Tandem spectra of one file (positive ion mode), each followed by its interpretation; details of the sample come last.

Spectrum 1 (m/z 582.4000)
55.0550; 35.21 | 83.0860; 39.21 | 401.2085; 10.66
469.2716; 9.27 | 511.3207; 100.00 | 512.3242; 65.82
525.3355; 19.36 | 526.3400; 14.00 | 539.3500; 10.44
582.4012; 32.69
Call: Low-mass fragments fit 83.0860 C6H11+, 55.0550 C4H7+. No confident formula. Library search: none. Retention time: 9.1 min.

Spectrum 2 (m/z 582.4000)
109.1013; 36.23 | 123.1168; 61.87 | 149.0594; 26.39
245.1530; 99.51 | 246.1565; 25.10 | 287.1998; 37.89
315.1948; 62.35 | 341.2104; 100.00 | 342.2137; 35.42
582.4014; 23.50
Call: Low-mass fragments fit 109.1013 C8H13+. No confident formula. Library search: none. Retention time: 8.5 min.

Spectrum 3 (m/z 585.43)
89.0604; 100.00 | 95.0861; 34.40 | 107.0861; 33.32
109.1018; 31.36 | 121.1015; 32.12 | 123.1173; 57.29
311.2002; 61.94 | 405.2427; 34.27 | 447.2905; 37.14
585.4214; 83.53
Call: Low-mass fragments fit 109.1018 C8H13+, 107.0861 C8H11+, 95.0861 C7H11+, 89.0604 C4H9O2+. Possible markers: 89.0604 (polyethylene glycol unit). No confident formula. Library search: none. Retention time: 9.0 min.

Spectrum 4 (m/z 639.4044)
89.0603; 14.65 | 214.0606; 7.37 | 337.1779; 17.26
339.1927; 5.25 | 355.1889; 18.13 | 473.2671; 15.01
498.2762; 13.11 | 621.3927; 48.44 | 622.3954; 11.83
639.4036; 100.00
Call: Low-mass fragments fit 89.0603 C4H9O2+. Possible markers: 89.0603 (polyethylene glycol unit). No confident formula. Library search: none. Retention time: 8.2 min.

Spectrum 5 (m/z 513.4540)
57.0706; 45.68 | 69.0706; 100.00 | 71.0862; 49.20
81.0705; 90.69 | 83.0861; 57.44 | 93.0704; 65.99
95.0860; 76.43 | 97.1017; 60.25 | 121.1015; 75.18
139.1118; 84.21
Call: Low-mass fragments fit 97.1017 C7H13+, 95.0860 C7H11+, 93.0704 C7H9+, 83.0861 C6H11+, 81.0705 C6H9+, 71.0862 C5H11+, 69.0706 C5H9+, 57.0706 C4H9+. No confident formula. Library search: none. Retention time: 8.6 min.

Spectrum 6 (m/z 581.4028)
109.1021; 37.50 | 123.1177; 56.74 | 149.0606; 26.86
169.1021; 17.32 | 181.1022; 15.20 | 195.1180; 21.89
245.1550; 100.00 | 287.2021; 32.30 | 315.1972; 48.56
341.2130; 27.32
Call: Low-mass fragments fit 169.1021 C13H13+, 109.1021 C8H13+. No confident formula. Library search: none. Retention time: 8.4 min.

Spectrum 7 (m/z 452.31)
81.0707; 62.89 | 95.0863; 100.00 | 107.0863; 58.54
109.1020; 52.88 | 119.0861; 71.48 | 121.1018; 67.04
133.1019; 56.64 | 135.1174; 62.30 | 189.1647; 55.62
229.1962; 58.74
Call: Low-mass fragments fit 119.0861 C9H11+, 109.1020 C8H13+, 107.0863 C8H11+, 95.0863 C7H11+, 81.0707 C6H9+. No confident formula. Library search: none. Retention time: 8.1 min.

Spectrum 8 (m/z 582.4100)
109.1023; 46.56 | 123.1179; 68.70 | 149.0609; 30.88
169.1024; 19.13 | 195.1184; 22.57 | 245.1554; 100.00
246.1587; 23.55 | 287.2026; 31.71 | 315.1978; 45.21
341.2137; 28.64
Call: Low-mass fragments fit 169.1024 C13H13+, 109.1023 C8H13+. No confident formula. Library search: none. Retention time: 8.4 min.

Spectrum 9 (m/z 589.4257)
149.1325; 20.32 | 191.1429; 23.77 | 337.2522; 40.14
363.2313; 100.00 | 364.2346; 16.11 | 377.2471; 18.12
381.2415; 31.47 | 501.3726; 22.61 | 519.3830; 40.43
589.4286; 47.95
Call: Low-mass fragments fit 149.1325 C11H17+. No confident formula. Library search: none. Retention time: 8.8 min.

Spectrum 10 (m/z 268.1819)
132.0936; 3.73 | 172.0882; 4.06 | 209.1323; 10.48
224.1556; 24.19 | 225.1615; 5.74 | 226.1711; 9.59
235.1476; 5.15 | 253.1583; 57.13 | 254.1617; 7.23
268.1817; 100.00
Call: Reads as calcium adduct ion (CaC13H28N2O+). Confidence 0.58. Retention time: 9.0 min.

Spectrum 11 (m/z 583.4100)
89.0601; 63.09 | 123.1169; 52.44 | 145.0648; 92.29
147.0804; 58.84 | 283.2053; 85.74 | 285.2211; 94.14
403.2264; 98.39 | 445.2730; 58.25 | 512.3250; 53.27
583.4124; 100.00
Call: Low-mass fragments fit 89.0601 C4H9O2+. Possible markers: 89.0601 (polyethylene glycol unit). No confident formula. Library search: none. Retention time: 9.1 min.

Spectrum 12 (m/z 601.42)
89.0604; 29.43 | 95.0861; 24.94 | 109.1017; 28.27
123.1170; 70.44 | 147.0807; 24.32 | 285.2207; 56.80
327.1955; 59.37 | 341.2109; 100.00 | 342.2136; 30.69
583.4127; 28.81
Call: Low-mass fragments fit 109.1017 C8H13+, 95.0861 C7H11+, 89.0604 C4H9O2+. Possible markers: 89.0604 (polyethylene glycol unit). No confident formula. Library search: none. Retention time: 8.8 min.

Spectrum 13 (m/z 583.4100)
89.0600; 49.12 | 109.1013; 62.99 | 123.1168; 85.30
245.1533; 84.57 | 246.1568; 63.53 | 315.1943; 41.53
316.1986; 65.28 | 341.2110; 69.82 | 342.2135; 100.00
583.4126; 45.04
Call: Low-mass fragments fit 109.1013 C8H13+, 89.0600 C4H9O2+. Possible markers: 89.0600 (polyethylene glycol unit). No confident formula. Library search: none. Retention time: 8.5 min.

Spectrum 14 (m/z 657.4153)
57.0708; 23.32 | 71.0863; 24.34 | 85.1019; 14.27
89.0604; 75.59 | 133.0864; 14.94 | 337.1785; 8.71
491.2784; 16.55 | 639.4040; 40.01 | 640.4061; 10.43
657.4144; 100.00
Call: Low-mass fragments fit 89.0604 C4H9O2+, 85.1019 C6H13+, 71.0863 C5H11+, 57.0708 C4H9+. Possible markers: 89.0604 (polyethylene glycol unit). No confident formula. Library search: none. Retention time: 8.2 min.

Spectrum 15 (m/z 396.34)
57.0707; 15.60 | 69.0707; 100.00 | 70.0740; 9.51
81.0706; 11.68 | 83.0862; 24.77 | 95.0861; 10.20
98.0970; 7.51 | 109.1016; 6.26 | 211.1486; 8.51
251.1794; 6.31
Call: Low-mass fragments fit 109.1016 C8H13+, 98.0970 C6H12N+, 95.0861 C7H11+, 83.0862 C6H11+, 81.0706 C6H9+, 69.0707 C5H9+, 57.0707 C4H9+. No confident formula. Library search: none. Retention time: 8.2 min.

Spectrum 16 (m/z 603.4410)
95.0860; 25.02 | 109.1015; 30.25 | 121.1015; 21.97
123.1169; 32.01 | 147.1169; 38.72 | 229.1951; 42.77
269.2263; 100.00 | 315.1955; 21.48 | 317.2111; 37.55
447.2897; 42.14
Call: Low-mass fragments fit 109.1015 C8H13+, 95.0860 C7H11+. No confident formula. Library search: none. Retention time: 9.0 min.

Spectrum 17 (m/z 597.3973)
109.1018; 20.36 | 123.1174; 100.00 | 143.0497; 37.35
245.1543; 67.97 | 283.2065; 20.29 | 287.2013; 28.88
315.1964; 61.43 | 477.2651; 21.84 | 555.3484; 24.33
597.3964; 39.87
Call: Low-mass fragments fit 109.1018 C8H13+. No confident formula. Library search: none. Retention time: 8.6 min.

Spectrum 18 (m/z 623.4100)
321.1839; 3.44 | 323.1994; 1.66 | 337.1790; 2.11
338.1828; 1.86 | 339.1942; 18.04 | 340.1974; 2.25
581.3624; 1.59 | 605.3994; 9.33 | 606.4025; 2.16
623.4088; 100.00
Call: No confident formula. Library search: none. Retention time: 8.5 min.

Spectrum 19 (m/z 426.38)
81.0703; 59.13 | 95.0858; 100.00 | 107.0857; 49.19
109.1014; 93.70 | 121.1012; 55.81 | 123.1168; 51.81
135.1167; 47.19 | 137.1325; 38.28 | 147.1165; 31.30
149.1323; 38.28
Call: Low-mass fragments fit 149.1323 C11H17+, 137.1325 C10H17+, 109.1014 C8H13+, 107.0857 C8H11+, 95.0858 C7H11+, 81.0703 C6H9+. No confident formula. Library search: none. Retention time: 8.5 min.

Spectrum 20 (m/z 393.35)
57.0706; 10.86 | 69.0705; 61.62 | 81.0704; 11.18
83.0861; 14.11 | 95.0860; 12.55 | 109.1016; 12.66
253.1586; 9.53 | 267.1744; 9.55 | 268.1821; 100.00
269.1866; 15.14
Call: Low-mass fragments fit 109.1016 C8H13+, 95.0860 C7H11+, 83.0861 C6H11+, 81.0704 C6H9+, 69.0705 C5H9+, 57.0706 C4H9+. No confident formula. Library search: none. Retention time: 9.0 min.

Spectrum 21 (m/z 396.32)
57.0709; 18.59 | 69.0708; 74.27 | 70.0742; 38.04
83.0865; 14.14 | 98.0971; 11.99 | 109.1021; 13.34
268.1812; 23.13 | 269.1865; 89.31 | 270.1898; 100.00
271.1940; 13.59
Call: Low-mass fragments fit 109.1021 C8H13+, 98.0971 C6H12N+, 83.0865 C6H11+, 69.0708 C5H9+, 57.0709 C4H9+. No confident formula. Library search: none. Retention time: 9.0 min.

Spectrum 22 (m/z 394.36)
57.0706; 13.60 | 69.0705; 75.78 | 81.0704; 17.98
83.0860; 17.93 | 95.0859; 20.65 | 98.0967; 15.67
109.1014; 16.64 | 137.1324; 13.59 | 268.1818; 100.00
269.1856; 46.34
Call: Low-mass fragments fit 137.1324 C10H17+, 109.1014 C8H13+, 98.0967 C6H12N+, 95.0859 C7H11+, 83.0860 C6H11+, 81.0704 C6H9+, 69.0705 C5H9+, 57.0706 C4H9+. No confident formula. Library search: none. Retention time: 9.0 min.

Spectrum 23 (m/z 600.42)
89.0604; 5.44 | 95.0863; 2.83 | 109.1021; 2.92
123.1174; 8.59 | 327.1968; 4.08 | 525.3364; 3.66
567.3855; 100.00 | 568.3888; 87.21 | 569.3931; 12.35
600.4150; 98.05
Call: Low-mass fragments fit 89.0604 C4H9O2+. No confident formula. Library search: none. Retention time: 9.0 min.

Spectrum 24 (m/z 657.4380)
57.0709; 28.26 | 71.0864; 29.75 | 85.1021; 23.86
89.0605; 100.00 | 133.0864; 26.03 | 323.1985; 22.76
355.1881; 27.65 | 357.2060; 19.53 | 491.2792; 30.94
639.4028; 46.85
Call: Low-mass fragments fit 89.0605 C4H9O2+, 85.1021 C6H13+, 71.0864 C5H11+, 57.0709 C4H9+. Possible markers: 89.0605 (polyethylene glycol unit). No confident formula. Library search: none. Retention time: 8.5 min.

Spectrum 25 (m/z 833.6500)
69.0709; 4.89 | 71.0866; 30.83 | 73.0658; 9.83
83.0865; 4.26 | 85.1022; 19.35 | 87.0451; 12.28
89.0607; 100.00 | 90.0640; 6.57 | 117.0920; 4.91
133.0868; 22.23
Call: Low-mass fragments fit 89.0607 C4H9O2+, 87.0451 C4H7O2+, 85.1022 C6H13+, 73.0658 C4H9O+, 71.0866 C5H11+. Possible markers: 89.0607 (polyethylene glycol unit). No confident formula. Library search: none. Retention time: 8.1 min.

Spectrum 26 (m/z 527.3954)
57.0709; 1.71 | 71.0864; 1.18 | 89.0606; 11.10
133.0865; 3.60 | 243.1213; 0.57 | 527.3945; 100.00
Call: Low-mass fragments fit 89.0606 C4H9O2+, 71.0864 C5H11+, 57.0709 C4H9+. Possible markers: 89.0606 (polyethylene glycol unit). No confident formula. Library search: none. Retention time: 8.7 min.

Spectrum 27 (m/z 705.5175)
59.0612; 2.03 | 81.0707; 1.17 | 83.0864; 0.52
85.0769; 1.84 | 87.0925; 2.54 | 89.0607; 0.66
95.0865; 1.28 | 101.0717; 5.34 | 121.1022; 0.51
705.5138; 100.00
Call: Low-mass fragments fit 101.0717 C4H9N2O+, 95.0865 C7H11+, 89.0607 C4H9O2+, 87.0925 C4H11N2+, 85.0769 C4H9N2+, 83.0864 C6H11+, 81.0707 C6H9+, 59.0612 C2H7N2+. No confident formula. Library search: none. Retention time: 8.5 min.

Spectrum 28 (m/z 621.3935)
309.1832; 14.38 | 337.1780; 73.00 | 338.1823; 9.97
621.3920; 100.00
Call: No confident formula. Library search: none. Retention time: 8.4 min.

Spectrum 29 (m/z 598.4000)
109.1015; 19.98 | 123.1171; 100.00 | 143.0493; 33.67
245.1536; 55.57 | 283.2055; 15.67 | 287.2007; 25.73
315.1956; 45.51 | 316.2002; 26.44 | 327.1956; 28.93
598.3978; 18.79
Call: Low-mass fragments fit 109.1015 C8H13+. No confident formula. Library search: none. Retention time: 8.6 min.

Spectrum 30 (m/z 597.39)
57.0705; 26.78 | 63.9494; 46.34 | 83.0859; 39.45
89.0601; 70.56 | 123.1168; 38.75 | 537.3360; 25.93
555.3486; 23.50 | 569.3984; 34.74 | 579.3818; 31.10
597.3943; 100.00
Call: Low-mass fragments fit 89.0601 C4H9O2+, 83.0859 C6H11+, 57.0705 C4H9+. Possible markers: 89.0601 (polyethylene glycol unit). No confident formula. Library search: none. Retention time: 8.5 min.

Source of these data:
Species: Euphorbiaceae
MS platform: Q-Exactive Plus
Preparation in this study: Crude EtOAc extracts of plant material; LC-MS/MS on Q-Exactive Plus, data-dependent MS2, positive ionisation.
Method: Q-Exactive Plus, ddMS2, positive mode
Setting: New Caledonia
Extract: ethyl acetate
Material: plant crude extract
Project: New Caledonian Euphorbiaceae part2
MassIVE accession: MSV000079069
